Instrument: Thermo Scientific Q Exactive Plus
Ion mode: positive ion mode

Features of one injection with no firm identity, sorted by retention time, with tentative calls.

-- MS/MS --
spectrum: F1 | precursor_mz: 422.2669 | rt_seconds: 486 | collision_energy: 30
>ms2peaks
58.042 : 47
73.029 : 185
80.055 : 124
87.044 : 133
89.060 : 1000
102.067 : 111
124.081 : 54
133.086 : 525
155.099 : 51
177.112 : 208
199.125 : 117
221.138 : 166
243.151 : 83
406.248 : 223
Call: Formula candidates: C20H41NO6P+ (score 0.67, explains 86%). If right, neutral C20H40NO6P, [M+H]+. Under C20H41NO6P+: fragment formulas: 133.086 C6H13O3+, 89.060 C4H9O2+, 87.044 C4H7O2+, 73.029 C3H5O2+. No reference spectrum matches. The spectrum may be mixed.

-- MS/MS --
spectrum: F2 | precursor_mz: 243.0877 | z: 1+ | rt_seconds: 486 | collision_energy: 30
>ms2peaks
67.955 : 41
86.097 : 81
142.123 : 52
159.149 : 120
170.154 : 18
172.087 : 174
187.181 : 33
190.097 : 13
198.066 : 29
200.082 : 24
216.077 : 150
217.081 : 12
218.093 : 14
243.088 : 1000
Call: Likely lumichrome, Cc1cc2nc3[nH]c(=O)[nH]c(=O)c3nc2cc1C or a close isomer (C12H10N4O2, [M+H]+). Class: Pteridines and derivatives.
Assigned peaks: 172.087 = C10H10N3+ (loss of C2HNO2); 198.066 = C11H8N3O+ (loss of CH3NO); 200.082 = C11H10N3O+ (loss of HNCO); 216.077 = C11H10N3O2+ (loss of HCN); 243.088 = C12H11N4O2+ (precursor)
Possible structures for C12H10N4O2 [M+H]+ (probability): 42% lumichrome, Cc1cc2nc3[nH]c(=O)[nH]c(=O)c3nc2cc1C; 58% something else

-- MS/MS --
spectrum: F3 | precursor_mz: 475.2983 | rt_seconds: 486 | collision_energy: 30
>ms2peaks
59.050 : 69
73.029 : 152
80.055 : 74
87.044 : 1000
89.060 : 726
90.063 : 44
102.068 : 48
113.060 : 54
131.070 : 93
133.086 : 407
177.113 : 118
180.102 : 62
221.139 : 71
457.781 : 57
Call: Fragments with one fitting formula: 133.086 C6H13O3+, 131.070 C6H11O3+, 113.060 C6H9O2+, 89.060 C4H9O2+, 87.044 C4H7O2+, 73.029 C3H5O2+, 59.050 C3H7O+. Commonly read as 133.086 (polyethylene glycol unit), 89.060 (polyethylene glycol unit), though other structures fit. Formula: undetermined. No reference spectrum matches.

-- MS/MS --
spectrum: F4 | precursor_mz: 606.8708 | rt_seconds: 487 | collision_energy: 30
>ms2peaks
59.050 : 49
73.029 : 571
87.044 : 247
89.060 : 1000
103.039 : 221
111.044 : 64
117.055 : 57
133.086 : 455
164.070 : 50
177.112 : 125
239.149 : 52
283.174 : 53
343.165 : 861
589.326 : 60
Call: Fragments with one fitting formula: 133.086 C6H13O3+, 117.055 C5H9O3+, 111.044 C6H7O2+, 103.039 C4H7O3+, 89.060 C4H9O2+, 87.044 C4H7O2+, 73.029 C3H5O2+. Commonly read as 133.086 (polyethylene glycol unit), 89.060 (polyethylene glycol unit), though other structures fit. Formula: undetermined. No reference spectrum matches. The spectrum may be mixed.

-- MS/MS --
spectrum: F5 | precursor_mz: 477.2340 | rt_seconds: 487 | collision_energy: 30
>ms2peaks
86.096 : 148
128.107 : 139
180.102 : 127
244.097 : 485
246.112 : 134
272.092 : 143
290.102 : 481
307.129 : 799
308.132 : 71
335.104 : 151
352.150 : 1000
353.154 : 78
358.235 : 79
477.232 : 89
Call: Fragments with one fitting formula: 128.107 C7H14NO+, 86.096 C5H12N+. Formula candidates: C23H33N4O7+ (score 0.25, explains 86%). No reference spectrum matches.

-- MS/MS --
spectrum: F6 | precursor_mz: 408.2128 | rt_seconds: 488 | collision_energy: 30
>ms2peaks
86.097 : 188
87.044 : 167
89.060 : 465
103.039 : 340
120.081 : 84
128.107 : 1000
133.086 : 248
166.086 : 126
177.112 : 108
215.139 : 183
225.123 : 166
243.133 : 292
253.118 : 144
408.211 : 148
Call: Formula candidates: C20H30N3O6+ (score 0.87, explains 100%). If right, neutral C20H29N3O6, [M+H]+. Under C20H30N3O6+: peaks explained: 253.118 C12H17N2O4+, 243.133 C11H19N2O4+, 225.123 C11H17N2O3+, 215.139 C10H19N2O3+, 177.112 C8H17O4+, 166.086 C9H12NO2+, 133.086 C6H13O3+, 128.107 C7H14NO+, 120.081 C8H10N+, 103.039 C4H7O3+, 89.060 C4H9O2+, 87.044 C4H7O2+, 86.097 C5H12N+. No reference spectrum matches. The spectrum may be mixed.

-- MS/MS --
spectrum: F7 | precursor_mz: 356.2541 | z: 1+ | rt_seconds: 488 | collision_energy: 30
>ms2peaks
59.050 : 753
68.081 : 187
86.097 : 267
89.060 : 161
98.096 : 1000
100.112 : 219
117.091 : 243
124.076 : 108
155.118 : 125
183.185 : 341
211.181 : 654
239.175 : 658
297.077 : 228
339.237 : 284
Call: Ion formula probably C18H34N3O4+.
Assigned peaks: 59.050 = C3H7O+; 86.097 = C5H12N+; 98.096 = C6H12N+; 100.112 = C6H14N+; 117.091 = C6H13O2+; 124.076 = C7H10NO+; 155.118 = C8H15N2O+; 183.185 = C11H23N2+ (loss of C7H11NO4); 211.181 = C12H23N2O+ (loss of C6H11NO3); 239.175 = C13H23N2O2+ (loss of C5H11NO2)

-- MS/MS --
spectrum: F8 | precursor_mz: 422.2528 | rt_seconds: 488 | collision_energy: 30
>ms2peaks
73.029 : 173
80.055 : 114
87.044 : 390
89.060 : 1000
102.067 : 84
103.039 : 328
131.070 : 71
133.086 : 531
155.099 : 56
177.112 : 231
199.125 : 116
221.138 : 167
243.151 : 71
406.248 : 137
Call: Formula candidates: C23H36NO6+ (score 0.56, explains 77%). Under C23H36NO6+: peaks explained: 131.070 C6H11O3+, 103.039 C4H7O3+, 87.044 C4H7O2+, 73.029 C3H5O2+. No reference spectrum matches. The spectrum may be mixed.

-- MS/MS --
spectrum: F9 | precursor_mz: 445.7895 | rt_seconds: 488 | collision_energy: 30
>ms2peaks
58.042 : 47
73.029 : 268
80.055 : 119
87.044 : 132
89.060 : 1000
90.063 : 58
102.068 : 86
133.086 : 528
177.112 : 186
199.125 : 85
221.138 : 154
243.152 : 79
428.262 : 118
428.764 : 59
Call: Fragments with one fitting formula: 133.086 C6H13O3+, 89.060 C4H9O2+, 87.044 C4H7O2+, 73.029 C3H5O2+. Commonly read as 133.086 (polyethylene glycol unit), 89.060 (polyethylene glycol unit), though other structures fit. Formula: undetermined. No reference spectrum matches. The spectrum may be mixed.

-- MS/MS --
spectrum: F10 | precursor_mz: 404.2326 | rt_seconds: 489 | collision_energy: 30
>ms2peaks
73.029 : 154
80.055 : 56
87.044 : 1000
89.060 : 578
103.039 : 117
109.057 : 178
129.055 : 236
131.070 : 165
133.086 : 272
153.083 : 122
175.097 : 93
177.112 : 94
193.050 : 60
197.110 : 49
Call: Fragments with one fitting formula: 133.086 C6H13O3+, 131.070 C6H11O3+, 129.055 C6H9O3+, 103.039 C4H7O3+, 89.060 C4H9O2+, 87.044 C4H7O2+, 73.029 C3H5O2+. Commonly read as 133.086 (polyethylene glycol unit), 89.060 (polyethylene glycol unit), though other structures fit. Formula: undetermined. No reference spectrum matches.

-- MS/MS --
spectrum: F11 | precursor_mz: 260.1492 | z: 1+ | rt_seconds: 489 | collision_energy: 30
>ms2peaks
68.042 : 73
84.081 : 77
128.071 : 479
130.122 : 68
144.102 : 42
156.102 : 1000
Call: Ion formula probably C12H22NO5+.
Assigned peaks: 84.081 = C5H10N+ (loss of C7H12O5); 128.071 = C6H10NO2+ (loss of C6H12O3); 130.122 = C7H16NO+ (loss of C5H6O4); 144.102 = C7H14NO2+ (loss of C5H8O3); 156.102 = C8H14NO2+ (loss of C4H8O3)
Possible structures for C12H21NO5 [M+H]+ (probability): 7% 4-[1-(2-carboxyethyl)piperidin-3-yl]oxybutanoic acid, O=C(O)CCCOC1CCCN(CCC(=O)O)C1; 6% CC(CC(=O)O)OC(=O)N1CCCCC1CCO (in silico); 5% CC(C)(OC1CCCN(CCC(=O)O)C1)C(=O)O; 82% something else

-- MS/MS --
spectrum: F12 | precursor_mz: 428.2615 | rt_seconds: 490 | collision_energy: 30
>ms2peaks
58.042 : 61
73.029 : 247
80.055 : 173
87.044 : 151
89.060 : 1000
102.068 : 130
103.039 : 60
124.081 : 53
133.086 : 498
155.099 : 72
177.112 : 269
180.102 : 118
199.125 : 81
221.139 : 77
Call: Likely multiply charged ion. Another ion of the same compound would help confirm this.

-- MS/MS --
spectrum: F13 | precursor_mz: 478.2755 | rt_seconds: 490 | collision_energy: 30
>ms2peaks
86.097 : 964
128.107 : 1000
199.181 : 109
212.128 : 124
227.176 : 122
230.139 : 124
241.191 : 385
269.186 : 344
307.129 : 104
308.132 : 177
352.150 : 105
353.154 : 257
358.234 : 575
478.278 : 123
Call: C21H40N3O9+; most likely C21H39N3O9 as [M+H]+. No structure assigned.
Assigned peaks: 86.097 = C5H12N+; 128.107 = C7H14NO+; 199.181 = C11H23N2O+; 212.128 = C11H18NO3+; 227.176 = C12H23N2O2+; 230.139 = C11H20NO4+; 241.191 = C13H25N2O2+; 269.186 = C14H25N2O3+; 358.234 = C17H32N3O5+ (loss of C4H8O4); 478.278 = C21H40N3O9+ (precursor)

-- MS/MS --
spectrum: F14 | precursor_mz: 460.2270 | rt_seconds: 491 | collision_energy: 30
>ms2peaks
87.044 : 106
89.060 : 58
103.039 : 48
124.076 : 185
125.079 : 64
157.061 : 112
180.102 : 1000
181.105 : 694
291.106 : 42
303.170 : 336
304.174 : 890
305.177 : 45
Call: Fragments with one fitting formula: 157.061 C6H9N2O3+, 124.076 C7H10NO+, 89.060 C4H9O2+, 87.044 C4H7O2+. Formula candidates: C24H34N3O4S+ (score 0.17, explains 89%). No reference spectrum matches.

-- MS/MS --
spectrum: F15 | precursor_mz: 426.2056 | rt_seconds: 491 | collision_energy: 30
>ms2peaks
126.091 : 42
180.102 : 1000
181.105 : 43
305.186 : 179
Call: Formula candidates: C20H32N3O5S+ (score 0.83, explains 100%). If right, neutral C20H31N3O5S, [M+H]+. Under C20H32N3O5S+: assigned ions: 305.186 C17H25N2O3+, 180.102 C10H14NO2+, 126.091 C7H12NO+. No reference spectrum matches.
